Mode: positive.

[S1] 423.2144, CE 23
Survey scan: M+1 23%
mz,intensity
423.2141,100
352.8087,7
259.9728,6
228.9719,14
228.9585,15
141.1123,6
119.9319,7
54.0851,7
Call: Best ion formula, uncertain: C24H32NaO5+. This ion alone may not settle the call. RT 1437 s.

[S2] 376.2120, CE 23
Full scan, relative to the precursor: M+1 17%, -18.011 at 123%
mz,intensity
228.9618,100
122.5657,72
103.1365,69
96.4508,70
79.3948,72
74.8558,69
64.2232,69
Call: Best ion formula, uncertain: C21H30NO5+. This ion alone may not settle the call. Some main peaks are unassigned, so the spectrum may be mixed. RT 1438 s.

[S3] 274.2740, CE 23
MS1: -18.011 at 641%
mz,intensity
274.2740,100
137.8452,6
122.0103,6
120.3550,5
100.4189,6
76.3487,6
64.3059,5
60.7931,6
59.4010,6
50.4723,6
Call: Best ion formula, uncertain: C16H36NO2+. A better scan would help confirm this. RT 1439 s.

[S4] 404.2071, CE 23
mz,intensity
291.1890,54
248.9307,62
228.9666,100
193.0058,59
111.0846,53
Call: Best ion formula, uncertain: C22H30NO6+. A better scan would help confirm this. Some main peaks are unassigned, so the spectrum may be mixed. RT 1440 s.

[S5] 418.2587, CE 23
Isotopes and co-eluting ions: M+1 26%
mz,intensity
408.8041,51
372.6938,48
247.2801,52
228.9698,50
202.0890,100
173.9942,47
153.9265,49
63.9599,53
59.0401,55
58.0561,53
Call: Best ion formula, uncertain: C24H36NO5+. A better scan would help confirm this. Some main peaks are unassigned, so the spectrum may be mixed. RT 1442 s.

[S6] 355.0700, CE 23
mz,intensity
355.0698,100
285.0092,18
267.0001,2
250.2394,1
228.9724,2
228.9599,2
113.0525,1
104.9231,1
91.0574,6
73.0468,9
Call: Likely siloxane background ion. RT 1443 s.

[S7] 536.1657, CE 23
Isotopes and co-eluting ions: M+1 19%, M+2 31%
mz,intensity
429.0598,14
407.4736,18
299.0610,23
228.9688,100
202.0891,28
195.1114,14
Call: Likely siloxane background ion. A better scan would help confirm this. RT 1443 s.

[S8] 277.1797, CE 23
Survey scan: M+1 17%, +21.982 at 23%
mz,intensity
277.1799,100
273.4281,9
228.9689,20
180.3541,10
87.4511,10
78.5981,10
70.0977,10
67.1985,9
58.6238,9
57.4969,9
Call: Best ion formula, uncertain: C17H25O3+. A better scan would help confirm this. RT 1444 s.

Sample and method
Species: Homo sapiens
Acquired on: Thermo Orbitrap Exploris 240
Study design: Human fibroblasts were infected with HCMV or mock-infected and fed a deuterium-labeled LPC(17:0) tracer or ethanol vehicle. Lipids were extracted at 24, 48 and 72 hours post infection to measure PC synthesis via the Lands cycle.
Material: cultured fibroblast cells
Time: 72 hours post infection
Treatment: HCMV infection (TB40/E-GFP)
Strain: HFF-hTERT fibroblasts
Run details: chromatography: Reversed phase; Phenomenex Kinetex C18 (100 x 2.1mm,2.6um)
Dataset: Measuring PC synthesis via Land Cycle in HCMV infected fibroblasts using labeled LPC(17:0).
